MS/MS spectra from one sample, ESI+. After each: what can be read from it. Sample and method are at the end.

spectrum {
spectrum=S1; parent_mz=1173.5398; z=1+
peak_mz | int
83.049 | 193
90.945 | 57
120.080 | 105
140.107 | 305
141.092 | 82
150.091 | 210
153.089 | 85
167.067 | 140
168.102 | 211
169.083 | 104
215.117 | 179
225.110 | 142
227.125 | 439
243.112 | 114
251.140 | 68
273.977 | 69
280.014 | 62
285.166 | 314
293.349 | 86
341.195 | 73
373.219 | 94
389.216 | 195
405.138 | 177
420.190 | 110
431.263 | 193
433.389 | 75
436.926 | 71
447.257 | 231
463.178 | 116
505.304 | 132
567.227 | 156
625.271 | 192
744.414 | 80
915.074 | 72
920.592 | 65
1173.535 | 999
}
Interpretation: Small ions: 168.102 C9H14NO2+, 150.091 C9H12NO+, 140.107 C8H14NO+, 120.080 C8H10N+, 83.049 C5H7O+. Possible markers: 120.080 (phenylalanine immonium). Eluted at 8.8 min.

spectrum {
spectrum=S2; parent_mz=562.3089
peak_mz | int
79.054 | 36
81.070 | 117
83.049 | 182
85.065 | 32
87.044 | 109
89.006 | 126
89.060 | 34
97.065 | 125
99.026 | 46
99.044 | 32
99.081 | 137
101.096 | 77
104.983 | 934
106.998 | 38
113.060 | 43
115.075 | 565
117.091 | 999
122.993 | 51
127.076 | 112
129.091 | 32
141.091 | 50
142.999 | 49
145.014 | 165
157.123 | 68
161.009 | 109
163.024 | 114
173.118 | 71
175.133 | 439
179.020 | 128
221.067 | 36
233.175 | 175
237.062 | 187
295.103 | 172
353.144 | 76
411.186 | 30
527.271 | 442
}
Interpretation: Best ion formula, uncertain: C24H52NO9S2+. Eluted at 8.8 min.
Peak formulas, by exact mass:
  527.271 C24H47O8S2+
  233.175 C12H25O4+
  175.133 C9H19O3+
  173.118 C9H17O3+
  161.009 C6H9OS2+
  157.123 C9H17O2+
  141.091 C8H13O2+
  127.076 C7H11O2+
  117.091 C6H13O2+
  115.075 C6H11O2+
  113.060 C6H9O2+
  101.096 C6H13O+
  99.081 C6H11O+
  99.026 C5H7S+
  97.065 C6H9O+
  89.006 C3H5OS+
  87.044 C4H7O2+
  83.049 C5H7O+
  81.070 C6H9+

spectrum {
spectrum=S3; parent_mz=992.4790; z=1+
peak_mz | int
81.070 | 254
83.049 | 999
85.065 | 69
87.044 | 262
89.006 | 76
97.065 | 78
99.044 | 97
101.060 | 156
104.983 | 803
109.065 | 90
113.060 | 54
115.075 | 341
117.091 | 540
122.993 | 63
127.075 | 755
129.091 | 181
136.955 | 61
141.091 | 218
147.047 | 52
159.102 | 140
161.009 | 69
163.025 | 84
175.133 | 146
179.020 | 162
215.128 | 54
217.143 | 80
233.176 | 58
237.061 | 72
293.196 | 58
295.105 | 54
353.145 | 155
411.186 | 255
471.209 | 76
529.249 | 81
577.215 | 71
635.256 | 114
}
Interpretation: Small ions: 159.102 C8H15O3+, 141.091 C8H13O2+, 129.091 C7H13O2+, 127.075 C7H11O2+, 117.091 C6H13O2+, 115.075 C6H11O2+, 113.060 C6H9O2+, 109.065 C7H9O+, 101.060 C5H9O2+, 99.044 C5H7O2+, 97.065 C6H9O+, 87.044 C4H7O2+, 85.065 C5H9O+, 83.049 C5H7O+, 81.070 C6H9+. Eluted at 8.8 min.

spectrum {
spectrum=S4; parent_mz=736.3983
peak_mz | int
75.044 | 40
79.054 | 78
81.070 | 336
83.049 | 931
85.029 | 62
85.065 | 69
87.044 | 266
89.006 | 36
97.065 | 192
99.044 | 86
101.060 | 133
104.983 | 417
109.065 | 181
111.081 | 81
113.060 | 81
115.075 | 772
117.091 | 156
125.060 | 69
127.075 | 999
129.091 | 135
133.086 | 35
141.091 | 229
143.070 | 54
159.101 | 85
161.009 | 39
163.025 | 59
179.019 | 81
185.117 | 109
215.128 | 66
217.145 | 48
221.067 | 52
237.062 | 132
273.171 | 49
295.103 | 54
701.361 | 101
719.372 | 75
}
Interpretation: Neutral losses: H2O + NH3 to 701.361. Small ions: 159.101 C8H15O3+, 143.070 C7H11O3+, 141.091 C8H13O2+, 129.091 C7H13O2+, 127.075 C7H11O2+, 125.060 C7H9O2+, 117.091 C6H13O2+, 115.075 C6H11O2+, 113.060 C6H9O2+, 111.081 C7H11O+, 109.065 C7H9O+, 101.060 C5H9O2+, 99.044 C5H7O2+, 97.065 C6H9O+, 87.044 C4H7O2+, 85.065 C5H9O+, 85.029 C4H5O2+, 83.049 C5H7O+, 81.070 C6H9+, 79.054 C6H7+. Eluted at 8.9 min.

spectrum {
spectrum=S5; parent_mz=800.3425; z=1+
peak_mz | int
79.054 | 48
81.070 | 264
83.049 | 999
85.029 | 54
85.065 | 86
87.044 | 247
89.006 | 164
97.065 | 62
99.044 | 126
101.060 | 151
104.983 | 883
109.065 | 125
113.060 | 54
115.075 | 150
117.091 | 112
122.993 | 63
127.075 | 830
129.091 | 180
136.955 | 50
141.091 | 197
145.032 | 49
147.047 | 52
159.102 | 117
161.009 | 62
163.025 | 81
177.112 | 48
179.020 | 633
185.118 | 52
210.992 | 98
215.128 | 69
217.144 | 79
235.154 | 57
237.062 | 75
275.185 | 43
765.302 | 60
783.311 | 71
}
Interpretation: Small ions: 159.102 C8H15O3+, 141.091 C8H13O2+, 129.091 C7H13O2+, 127.075 C7H11O2+, 117.091 C6H13O2+, 115.075 C6H11O2+, 113.060 C6H9O2+, 109.065 C7H9O+, 101.060 C5H9O2+, 99.044 C5H7O2+, 97.065 C6H9O+, 87.044 C4H7O2+, 85.065 C5H9O+, 85.029 C4H5O2+, 83.049 C5H7O+, 81.070 C6H9+. Eluted at 8.9 min.

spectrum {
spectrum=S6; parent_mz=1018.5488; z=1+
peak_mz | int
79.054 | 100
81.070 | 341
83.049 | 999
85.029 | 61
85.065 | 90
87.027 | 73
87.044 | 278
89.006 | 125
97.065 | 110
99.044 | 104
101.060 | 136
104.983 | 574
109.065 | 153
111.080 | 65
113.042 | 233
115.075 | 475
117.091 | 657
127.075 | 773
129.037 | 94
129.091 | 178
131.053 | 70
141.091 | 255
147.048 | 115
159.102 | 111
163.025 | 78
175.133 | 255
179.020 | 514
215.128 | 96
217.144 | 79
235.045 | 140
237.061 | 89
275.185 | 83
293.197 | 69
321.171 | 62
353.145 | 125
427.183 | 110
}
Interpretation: Small ions: 159.102 C8H15O3+, 141.091 C8H13O2+, 129.091 C7H13O2+, 127.075 C7H11O2+, 117.091 C6H13O2+, 115.075 C6H11O2+, 111.080 C7H11O+, 109.065 C7H9O+, 101.060 C5H9O2+, 99.044 C5H7O2+, 97.065 C6H9O+, 87.044 C4H7O2+, 85.065 C5H9O+, 85.029 C4H5O2+, 83.049 C5H7O+, 81.070 C6H9+, 79.054 C6H7+. Eluted at 8.9 min.

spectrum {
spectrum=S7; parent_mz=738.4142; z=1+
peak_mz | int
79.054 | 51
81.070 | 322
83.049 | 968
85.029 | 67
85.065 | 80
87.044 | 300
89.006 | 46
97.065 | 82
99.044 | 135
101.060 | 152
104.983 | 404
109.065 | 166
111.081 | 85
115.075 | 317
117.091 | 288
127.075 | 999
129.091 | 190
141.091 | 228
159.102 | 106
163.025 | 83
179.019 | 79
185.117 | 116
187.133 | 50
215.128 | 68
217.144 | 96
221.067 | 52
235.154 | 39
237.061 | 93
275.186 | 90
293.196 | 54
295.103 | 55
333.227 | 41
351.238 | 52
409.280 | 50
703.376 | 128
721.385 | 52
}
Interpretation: Neutral losses: H2O + NH3 to 703.376. Small ions: 159.102 C8H15O3+, 141.091 C8H13O2+, 129.091 C7H13O2+, 127.075 C7H11O2+, 117.091 C6H13O2+, 115.075 C6H11O2+, 111.081 C7H11O+, 109.065 C7H9O+, 101.060 C5H9O2+, 99.044 C5H7O2+, 97.065 C6H9O+, 87.044 C4H7O2+, 85.065 C5H9O+, 85.029 C4H5O2+, 83.049 C5H7O+, 81.070 C6H9+, 79.054 C6H7+. Eluted at 8.9 min.

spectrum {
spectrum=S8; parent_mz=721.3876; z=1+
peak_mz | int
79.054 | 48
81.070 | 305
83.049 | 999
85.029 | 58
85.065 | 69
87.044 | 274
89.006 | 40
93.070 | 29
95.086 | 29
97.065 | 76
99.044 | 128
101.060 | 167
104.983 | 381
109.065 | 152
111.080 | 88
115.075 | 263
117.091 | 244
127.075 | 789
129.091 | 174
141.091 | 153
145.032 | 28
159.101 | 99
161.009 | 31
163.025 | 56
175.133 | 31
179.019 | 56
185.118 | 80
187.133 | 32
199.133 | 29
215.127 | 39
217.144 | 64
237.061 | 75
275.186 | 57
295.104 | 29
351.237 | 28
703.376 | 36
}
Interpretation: Ranked ion formulas (unconfirmed): C32H65O13S2+, score 0.60. If right, neutral C32H64O13S2, [M+H]+. Under C32H65O13S2+: fragment formulas: 217.144 C11H21O4+, 185.118 C10H17O3+, 179.019 C5H7O7+, 159.101 C8H15O3+, 141.091 C8H13O2+, 129.091 C7H13O2+, 127.075 C7H11O2+, 117.091 C6H13O2+, 115.075 C6H11O2+, 111.080 C7H11O+, 109.065 C7H9O+, 101.060 C5H9O2+, 99.044 C5H7O2+, 97.065 C6H9O+, 87.044 C4H7O2+, 85.065 C5H9O+, 85.029 C4H5O2+, 83.049 C5H7O+, 81.070 C6H9+, 79.054 C6H7+. Eluted at 8.9 min.

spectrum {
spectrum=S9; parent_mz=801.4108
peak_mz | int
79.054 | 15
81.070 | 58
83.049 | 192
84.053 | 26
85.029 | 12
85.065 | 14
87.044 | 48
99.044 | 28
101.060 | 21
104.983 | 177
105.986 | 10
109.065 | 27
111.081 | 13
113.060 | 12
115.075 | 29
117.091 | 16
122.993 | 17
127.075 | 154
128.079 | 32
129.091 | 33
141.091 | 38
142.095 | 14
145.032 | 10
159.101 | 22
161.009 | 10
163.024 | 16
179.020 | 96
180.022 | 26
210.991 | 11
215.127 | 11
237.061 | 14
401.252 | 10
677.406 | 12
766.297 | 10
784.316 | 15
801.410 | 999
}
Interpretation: Small ions: 159.101 C8H15O3+, 141.091 C8H13O2+, 129.091 C7H13O2+, 127.075 C7H11O2+, 117.091 C6H13O2+, 115.075 C6H11O2+, 113.060 C6H9O2+, 111.081 C7H11O+, 109.065 C7H9O+, 101.060 C5H9O2+, 99.044 C5H7O2+, 87.044 C4H7O2+, 85.065 C5H9O+, 85.029 C4H5O2+, 83.049 C5H7O+, 81.070 C6H9+, 79.054 C6H7+. Eluted at 8.9 min.

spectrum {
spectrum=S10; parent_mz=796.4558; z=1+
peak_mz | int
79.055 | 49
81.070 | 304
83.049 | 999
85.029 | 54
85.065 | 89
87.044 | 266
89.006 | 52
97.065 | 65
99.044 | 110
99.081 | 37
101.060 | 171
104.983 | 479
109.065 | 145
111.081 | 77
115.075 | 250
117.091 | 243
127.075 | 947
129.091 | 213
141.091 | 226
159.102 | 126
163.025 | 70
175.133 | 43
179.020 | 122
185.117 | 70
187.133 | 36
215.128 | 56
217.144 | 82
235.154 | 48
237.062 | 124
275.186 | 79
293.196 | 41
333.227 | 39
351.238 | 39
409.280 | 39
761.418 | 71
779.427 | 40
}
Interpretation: Small ions: 159.102 C8H15O3+, 141.091 C8H13O2+, 129.091 C7H13O2+, 127.075 C7H11O2+, 117.091 C6H13O2+, 115.075 C6H11O2+, 111.081 C7H11O+, 109.065 C7H9O+, 101.060 C5H9O2+, 99.044 C5H7O2+, 97.065 C6H9O+, 87.044 C4H7O2+, 85.065 C5H9O+, 85.029 C4H5O2+, 83.049 C5H7O+, 81.070 C6H9+. Eluted at 8.9 min.

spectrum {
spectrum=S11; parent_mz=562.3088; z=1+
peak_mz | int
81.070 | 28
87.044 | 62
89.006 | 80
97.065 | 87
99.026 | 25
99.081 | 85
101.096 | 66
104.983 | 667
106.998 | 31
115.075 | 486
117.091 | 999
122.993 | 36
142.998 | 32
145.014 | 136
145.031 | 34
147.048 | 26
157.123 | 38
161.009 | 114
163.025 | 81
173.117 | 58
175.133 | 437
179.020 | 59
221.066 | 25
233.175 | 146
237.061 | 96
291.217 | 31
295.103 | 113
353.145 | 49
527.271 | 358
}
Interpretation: Best ion formula, uncertain: C24H52NO9S2+. Eluted at 8.9 min.
Peak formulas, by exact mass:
  527.271 C24H47O8S2+
  233.175 C12H25O4+
  175.133 C9H19O3+
  173.117 C9H17O3+
  117.091 C6H13O2+
  115.075 C6H11O2+
  101.096 C6H13O+
  99.081 C6H11O+
  97.065 C6H9O+
  89.006 C3H5OS+
  87.044 C4H7O2+

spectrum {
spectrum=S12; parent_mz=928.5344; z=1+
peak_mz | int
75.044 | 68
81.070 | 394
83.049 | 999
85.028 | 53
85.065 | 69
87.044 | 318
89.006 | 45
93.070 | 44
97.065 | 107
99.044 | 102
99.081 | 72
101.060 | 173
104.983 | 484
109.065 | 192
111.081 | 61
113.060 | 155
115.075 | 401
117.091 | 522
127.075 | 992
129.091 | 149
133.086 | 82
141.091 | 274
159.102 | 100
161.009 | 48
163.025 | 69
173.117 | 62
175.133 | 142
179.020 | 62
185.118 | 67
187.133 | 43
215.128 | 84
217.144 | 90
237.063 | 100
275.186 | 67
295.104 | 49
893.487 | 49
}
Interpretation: Small ions: 173.117 C9H17O3+, 159.102 C8H15O3+, 141.091 C8H13O2+, 133.086 C6H13O3+, 129.091 C7H13O2+, 127.075 C7H11O2+, 117.091 C6H13O2+, 115.075 C6H11O2+, 113.060 C6H9O2+, 111.081 C7H11O+, 109.065 C7H9O+, 101.060 C5H9O2+, 99.081 C6H11O+, 99.044 C5H7O2+, 97.065 C6H9O+, 87.044 C4H7O2+, 85.065 C5H9O+, 85.028 C4H5O2+, 83.049 C5H7O+, 81.070 C6H9+, 75.044 C3H7O2+. Eluted at 8.9 min.

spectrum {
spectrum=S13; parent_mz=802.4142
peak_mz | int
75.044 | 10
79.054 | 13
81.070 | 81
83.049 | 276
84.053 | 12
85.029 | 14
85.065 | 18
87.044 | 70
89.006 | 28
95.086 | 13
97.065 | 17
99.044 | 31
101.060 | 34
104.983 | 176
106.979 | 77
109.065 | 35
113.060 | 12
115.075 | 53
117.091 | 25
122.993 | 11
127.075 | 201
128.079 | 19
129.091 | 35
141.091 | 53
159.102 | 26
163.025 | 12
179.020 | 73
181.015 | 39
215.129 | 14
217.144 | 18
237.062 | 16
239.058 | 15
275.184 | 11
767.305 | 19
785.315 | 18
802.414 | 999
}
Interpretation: Small ions: 159.102 C8H15O3+, 141.091 C8H13O2+, 129.091 C7H13O2+, 127.075 C7H11O2+, 117.091 C6H13O2+, 115.075 C6H11O2+, 109.065 C7H9O+, 101.060 C5H9O2+, 99.044 C5H7O2+, 97.065 C6H9O+, 87.044 C4H7O2+, 85.065 C5H9O+, 85.029 C4H5O2+, 83.049 C5H7O+, 81.070 C6H9+. Eluted at 8.9 min.

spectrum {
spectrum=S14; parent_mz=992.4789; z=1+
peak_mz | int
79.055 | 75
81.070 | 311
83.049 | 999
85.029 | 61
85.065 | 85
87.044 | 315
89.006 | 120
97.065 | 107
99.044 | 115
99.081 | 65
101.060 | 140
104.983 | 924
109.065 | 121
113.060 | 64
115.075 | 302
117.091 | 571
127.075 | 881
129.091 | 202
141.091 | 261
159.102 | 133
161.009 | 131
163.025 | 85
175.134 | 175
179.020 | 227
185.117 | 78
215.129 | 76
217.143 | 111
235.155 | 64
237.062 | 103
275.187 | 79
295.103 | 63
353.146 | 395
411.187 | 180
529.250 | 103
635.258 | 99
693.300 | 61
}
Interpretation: Small ions: 141.091 C8H13O2+, 129.091 C7H13O2+, 127.075 C7H11O2+, 117.091 C6H13O2+, 115.075 C6H11O2+, 113.060 C6H9O2+, 109.065 C7H9O+, 101.060 C5H9O2+, 99.081 C6H11O+, 99.044 C5H7O2+, 97.065 C6H9O+, 87.044 C4H7O2+, 85.065 C5H9O+, 85.029 C4H5O2+, 83.049 C5H7O+, 81.070 C6H9+, 79.055 C6H7+. Eluted at 9.0 min.

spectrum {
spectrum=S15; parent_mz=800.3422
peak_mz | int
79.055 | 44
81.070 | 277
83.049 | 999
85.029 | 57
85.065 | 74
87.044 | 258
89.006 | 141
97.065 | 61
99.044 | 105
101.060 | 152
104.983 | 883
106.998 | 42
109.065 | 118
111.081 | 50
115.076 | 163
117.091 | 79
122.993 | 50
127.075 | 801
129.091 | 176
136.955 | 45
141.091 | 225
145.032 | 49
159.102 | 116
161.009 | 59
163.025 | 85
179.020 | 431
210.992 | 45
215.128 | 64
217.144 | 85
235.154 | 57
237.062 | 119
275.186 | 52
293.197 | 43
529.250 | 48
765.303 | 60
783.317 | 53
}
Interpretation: Small ions: 159.102 C8H15O3+, 141.091 C8H13O2+, 129.091 C7H13O2+, 127.075 C7H11O2+, 117.091 C6H13O2+, 115.076 C6H11O2+, 111.081 C7H11O+, 109.065 C7H9O+, 101.060 C5H9O2+, 99.044 C5H7O2+, 97.065 C6H9O+, 87.044 C4H7O2+, 85.065 C5H9O+, 85.029 C4H5O2+, 83.049 C5H7O+, 81.070 C6H9+. Eluted at 9.0 min.

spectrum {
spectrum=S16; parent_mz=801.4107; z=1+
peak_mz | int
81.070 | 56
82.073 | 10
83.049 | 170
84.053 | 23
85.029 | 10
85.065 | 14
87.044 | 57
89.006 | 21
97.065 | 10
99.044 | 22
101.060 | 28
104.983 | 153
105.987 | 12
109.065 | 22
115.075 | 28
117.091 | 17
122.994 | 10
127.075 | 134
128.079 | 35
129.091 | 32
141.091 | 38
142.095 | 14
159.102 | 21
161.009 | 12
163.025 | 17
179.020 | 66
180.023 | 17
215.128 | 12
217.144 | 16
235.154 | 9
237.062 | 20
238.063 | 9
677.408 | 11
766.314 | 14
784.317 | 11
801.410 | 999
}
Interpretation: Small ions: 159.102 C8H15O3+, 141.091 C8H13O2+, 129.091 C7H13O2+, 127.075 C7H11O2+, 117.091 C6H13O2+, 115.075 C6H11O2+, 109.065 C7H9O+, 101.060 C5H9O2+, 99.044 C5H7O2+, 97.065 C6H9O+, 87.044 C4H7O2+, 85.065 C5H9O+, 85.029 C4H5O2+, 83.049 C5H7O+, 81.070 C6H9+. Eluted at 9.0 min.

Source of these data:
Source given for the study: environmental samples
MS platform: Q Exactive
Study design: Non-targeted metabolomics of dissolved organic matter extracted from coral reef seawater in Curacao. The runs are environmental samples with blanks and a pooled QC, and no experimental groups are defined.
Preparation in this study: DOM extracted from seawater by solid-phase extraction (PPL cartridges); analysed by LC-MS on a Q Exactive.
This injection: material: coral reef seawater dissolved organic matter; method: Q Exactive LC-MS; setting: coral reef; extract: solid-phase extraction (PPL)
Dataset: DOM - Curacao Coral Reef
Repository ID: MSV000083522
